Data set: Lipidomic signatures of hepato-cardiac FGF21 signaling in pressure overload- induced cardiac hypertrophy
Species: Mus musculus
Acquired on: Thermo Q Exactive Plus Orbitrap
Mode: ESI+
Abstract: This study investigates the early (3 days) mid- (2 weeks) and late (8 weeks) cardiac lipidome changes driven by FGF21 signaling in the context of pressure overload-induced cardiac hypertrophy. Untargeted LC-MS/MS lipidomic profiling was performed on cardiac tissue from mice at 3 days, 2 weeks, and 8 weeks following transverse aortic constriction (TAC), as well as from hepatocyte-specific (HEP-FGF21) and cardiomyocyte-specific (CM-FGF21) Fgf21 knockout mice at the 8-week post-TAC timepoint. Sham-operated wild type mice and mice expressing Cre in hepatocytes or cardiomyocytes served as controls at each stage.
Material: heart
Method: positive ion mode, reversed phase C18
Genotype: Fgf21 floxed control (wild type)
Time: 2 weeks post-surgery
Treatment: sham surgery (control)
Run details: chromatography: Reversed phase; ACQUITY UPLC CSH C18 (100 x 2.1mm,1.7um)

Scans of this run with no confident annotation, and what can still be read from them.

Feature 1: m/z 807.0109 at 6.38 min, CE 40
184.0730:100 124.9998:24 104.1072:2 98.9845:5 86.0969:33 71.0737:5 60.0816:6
Small ions: 86.0969 C5H12N+, 60.0816 C3H10N+. No formula scored well. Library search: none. The spectrum may be mixed.

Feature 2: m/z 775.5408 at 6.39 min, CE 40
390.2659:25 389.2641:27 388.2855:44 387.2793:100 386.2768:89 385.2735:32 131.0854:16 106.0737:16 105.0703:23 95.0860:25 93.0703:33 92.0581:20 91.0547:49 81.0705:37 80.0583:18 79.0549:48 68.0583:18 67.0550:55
Ion formula probably C45H77NO7P+. The selected precursor is its M+1 isotope peak. Confidence 0.64.

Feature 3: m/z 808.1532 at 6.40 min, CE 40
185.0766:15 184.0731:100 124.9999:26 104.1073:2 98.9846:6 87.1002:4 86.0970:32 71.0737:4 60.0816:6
Small ions: 86.0970 C5H12N+, 60.0816 C3H10N+. No formula scored well. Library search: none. The spectrum may be mixed.

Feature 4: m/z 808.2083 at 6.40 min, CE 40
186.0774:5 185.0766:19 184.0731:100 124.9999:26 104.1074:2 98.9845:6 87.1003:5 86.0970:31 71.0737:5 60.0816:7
Small ions: 86.0970 C5H12N+, 60.0816 C3H10N+. No formula scored well. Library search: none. The spectrum may be mixed.

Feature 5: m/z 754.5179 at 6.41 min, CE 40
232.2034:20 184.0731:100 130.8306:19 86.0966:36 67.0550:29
Small ions: 86.0966 C5H12N+, 67.0550 C5H7+. No formula scored well. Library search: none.

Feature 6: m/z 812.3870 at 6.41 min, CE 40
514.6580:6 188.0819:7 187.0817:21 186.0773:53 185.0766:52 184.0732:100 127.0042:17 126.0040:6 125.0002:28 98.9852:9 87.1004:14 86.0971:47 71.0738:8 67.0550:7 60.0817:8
Small ions: 86.0971 C5H12N+, 67.0550 C5H7+, 60.0817 C3H10N+. No formula scored well. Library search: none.

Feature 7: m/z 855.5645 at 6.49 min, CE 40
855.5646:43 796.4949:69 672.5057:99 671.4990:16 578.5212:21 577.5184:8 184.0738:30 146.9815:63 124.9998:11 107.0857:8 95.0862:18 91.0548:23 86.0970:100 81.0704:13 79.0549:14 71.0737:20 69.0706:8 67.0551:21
Likely the lipid PC 40:7 (C48H82NO8P, [M+Na]+). The selected precursor is its M+1 isotope peak. Confidence 0.85.

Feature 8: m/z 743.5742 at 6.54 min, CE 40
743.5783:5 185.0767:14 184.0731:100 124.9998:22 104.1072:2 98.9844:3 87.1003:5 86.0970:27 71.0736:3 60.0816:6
Tentatively the lipid PC O-34:3 (C42H80NO7P, [M+H]+). The selected precursor is its M+1 isotope peak. Confidence 0.68.

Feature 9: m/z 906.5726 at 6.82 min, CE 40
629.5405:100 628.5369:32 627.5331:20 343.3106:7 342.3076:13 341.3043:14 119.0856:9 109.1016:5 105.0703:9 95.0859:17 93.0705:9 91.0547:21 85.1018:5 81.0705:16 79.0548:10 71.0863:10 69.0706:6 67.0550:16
Small ions: 119.0856 C9H11+, 109.1016 C8H13+, 105.0703 C8H9+, 95.0859 C7H11+, 93.0705 C7H9+, 91.0547 C7H7+, 81.0705 C6H9+, 79.0548 C6H7+, 71.0863 C5H11+, 69.0706 C5H9+, 67.0550 C5H7+. No formula scored well. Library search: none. The spectrum may be mixed.

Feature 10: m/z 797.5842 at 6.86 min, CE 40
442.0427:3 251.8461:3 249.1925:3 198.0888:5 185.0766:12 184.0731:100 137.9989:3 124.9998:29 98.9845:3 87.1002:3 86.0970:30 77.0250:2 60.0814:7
Ion formula probably C45H83NO8P+.

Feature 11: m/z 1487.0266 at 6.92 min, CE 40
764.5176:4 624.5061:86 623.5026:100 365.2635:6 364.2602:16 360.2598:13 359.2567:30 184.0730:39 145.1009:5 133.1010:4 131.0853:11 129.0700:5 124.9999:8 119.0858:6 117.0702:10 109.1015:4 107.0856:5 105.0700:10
Small ions: 145.1009 C11H13+, 131.0853 C10H11+, 129.0700 C10H9+, 119.0858 C9H11+, 117.0702 C9H9+, 105.0700 C8H9+. No formula scored well. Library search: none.

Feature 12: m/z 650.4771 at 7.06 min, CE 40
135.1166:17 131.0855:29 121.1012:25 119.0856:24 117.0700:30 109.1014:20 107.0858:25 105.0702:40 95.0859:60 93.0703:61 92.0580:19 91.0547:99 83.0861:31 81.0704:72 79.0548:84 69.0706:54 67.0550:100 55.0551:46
Tentative formulas, best first: C41H64NO5+, score 0.52; C34H69NO8P+, score 0.30. Under C41H64NO5+: fragment formulas: 135.1166 C10H15+, 131.0855 C10H11+, 121.1012 C9H13+, 119.0856 C9H11+, 117.0700 C9H9+, 109.1014 C8H13+, 107.0858 C8H11+, 105.0702 C8H9+, 95.0859 C7H11+, 93.0703 C7H9+, 91.0547 C7H7+, 83.0861 C6H11+, 81.0704 C6H9+, 79.0548 C6H7+, 69.0706 C5H9+, 67.0550 C5H7+, 55.0551 C4H7+. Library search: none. The spectrum may be mixed.

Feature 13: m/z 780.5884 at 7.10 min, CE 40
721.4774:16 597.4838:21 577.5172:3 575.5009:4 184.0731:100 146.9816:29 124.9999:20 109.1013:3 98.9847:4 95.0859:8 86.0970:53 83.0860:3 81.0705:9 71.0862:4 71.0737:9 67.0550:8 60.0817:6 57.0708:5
Likely formula C45H82NO7P ([M+H]+, ion C45H83NO7P+). Confidence 0.88. The spectrum may be mixed.
Peak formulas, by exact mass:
  m/z 597.4838 C32H70O7P+
  m/z 184.0731 C5H15NO4P+
  m/z 124.9999 C2H6O4P+
  m/z 95.0859 C7H11+
  m/z 86.0970 C5H12N+
  m/z 81.0705 C6H9+
  m/z 67.0550 C5H7+
  m/z 60.0817 C3H10N+
  m/z 57.0708 C4H9+

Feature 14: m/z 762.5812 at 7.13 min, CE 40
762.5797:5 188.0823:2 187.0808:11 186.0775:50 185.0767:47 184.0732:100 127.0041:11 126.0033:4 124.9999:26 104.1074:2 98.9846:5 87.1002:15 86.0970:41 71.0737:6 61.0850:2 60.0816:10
Small ions: 86.0970 C5H12N+, 60.0816 C3H10N+. No formula scored well. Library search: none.

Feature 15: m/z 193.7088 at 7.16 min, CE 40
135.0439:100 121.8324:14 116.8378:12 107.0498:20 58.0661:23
No formula scored well. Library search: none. The spectrum may be mixed.

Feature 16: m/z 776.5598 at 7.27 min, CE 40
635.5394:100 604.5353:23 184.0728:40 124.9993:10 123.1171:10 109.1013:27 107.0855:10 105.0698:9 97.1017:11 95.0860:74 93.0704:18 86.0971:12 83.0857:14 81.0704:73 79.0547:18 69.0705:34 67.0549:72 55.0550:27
Ion formula probably C45H79NO7P+. This spectrum alone may not be enough to confirm it. Confidence 0.54.
Peak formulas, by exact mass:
  m/z 184.0728 C9H12O4+•
  m/z 124.9993 C2H6O4P+
  m/z 123.1171 C9H15+
  m/z 109.1013 C8H13+
  m/z 107.0855 C8H11+
  m/z 105.0698 C8H9+
  m/z 97.1017 C7H13+
  m/z 95.0860 C7H11+
  m/z 93.0704 C7H9+
  m/z 86.0971 C5H12N+
  m/z 83.0857 C6H11+
  m/z 81.0704 C6H9+
  m/z 79.0547 C6H7+
  m/z 69.0705 C5H9+
  m/z 67.0549 C5H7+
  m/z 55.0550 C4H7+

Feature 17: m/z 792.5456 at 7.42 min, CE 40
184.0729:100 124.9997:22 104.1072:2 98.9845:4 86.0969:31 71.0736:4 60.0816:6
Small ions: 86.0969 C5H12N+, 60.0816 C3H10N+. No formula scored well. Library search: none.

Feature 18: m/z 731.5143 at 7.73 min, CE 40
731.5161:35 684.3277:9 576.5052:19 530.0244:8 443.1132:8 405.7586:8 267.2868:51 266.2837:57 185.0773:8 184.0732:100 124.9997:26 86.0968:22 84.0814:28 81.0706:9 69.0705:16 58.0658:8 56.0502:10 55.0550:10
Small ions: 86.0968 C5H12N+, 84.0814 C5H10N+, 81.0706 C6H9+, 69.0705 C5H9+, 58.0658 C3H8N+, 56.0502 C3H6N+, 55.0550 C4H7+. No formula scored well. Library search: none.

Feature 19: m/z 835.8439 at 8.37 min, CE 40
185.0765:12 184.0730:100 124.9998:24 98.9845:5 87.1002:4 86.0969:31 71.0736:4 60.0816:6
Small ions: 86.0969 C5H12N+, 60.0816 C3H10N+. No formula scored well. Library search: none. The spectrum may be mixed.

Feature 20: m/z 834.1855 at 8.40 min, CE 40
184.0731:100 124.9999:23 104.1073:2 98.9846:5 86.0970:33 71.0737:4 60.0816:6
Small ions: 86.0970 C5H12N+, 60.0816 C3H10N+. No formula scored well. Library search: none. The spectrum may be mixed.

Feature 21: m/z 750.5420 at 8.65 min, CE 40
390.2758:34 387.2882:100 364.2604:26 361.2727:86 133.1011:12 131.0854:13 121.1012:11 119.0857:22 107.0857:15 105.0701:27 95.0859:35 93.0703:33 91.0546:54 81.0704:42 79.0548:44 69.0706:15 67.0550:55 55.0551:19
Ion formula C43H77NO7P+; adduct and structure open. Confidence 0.96.
Peak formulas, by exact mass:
  m/z 390.2758 C20H41NO4P+
  m/z 364.2604 C18H39NO4P+
  m/z 361.2727 C23H37O3+
  m/z 133.1011 C10H13+
  m/z 131.0854 C10H11+
  m/z 121.1012 C9H13+
  m/z 119.0857 C9H11+
  m/z 107.0857 C8H11+
  m/z 105.0701 C8H9+
  m/z 95.0859 C7H11+
  m/z 93.0703 C7H9+
  m/z 91.0546 C7H7+
  m/z 81.0704 C6H9+
  m/z 79.0548 C6H7+
  m/z 69.0706 C5H9+
  m/z 67.0550 C5H7+
  m/z 55.0551 C4H7+

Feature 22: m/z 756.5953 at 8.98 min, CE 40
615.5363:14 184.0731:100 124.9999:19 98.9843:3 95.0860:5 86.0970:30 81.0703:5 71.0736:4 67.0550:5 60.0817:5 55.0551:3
Ion formula probably C43H83NO7P+.
Peak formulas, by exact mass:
  m/z 615.5363 C40H71O4+
  m/z 184.0731 C5H15NO4P+
  m/z 124.9999 C2H6O4P+
  m/z 95.0860 C7H11+
  m/z 86.0970 C5H12N+
  m/z 81.0703 C6H9+
  m/z 67.0550 C5H7+
  m/z 60.0817 C3H10N+

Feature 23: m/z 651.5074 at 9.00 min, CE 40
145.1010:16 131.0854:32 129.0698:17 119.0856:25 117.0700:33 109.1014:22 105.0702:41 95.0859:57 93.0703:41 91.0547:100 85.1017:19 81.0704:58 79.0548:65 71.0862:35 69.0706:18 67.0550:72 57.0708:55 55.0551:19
Small ions: 145.1010 C11H13+, 131.0854 C10H11+, 129.0698 C10H9+, 119.0856 C9H11+, 117.0700 C9H9+, 109.1014 C8H13+, 105.0702 C8H9+, 95.0859 C7H11+, 93.0703 C7H9+, 91.0547 C7H7+, 85.1017 C6H13+, 81.0704 C6H9+, 79.0548 C6H7+, 71.0862 C5H11+, 69.0706 C5H9+, 67.0550 C5H7+, 57.0708 C4H9+, 55.0551 C4H7+. No formula scored well. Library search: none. The spectrum may be mixed.

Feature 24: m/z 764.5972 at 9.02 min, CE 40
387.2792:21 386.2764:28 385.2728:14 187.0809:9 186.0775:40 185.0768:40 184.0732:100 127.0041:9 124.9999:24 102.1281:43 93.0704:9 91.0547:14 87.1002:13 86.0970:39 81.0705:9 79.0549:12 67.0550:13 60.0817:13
Small ions: 102.1281 C6H16N+, 93.0704 C7H9+, 91.0547 C7H7+, 86.0970 C5H12N+, 81.0705 C6H9+, 79.0549 C6H7+, 67.0550 C5H7+, 60.0817 C3H10N+. No formula scored well. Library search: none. The spectrum may be mixed.

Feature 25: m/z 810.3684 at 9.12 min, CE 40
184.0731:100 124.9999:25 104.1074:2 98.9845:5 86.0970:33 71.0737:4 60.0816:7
Small ions: 86.0970 C5H12N+, 60.0816 C3H10N+. No formula scored well. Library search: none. The spectrum may be mixed.
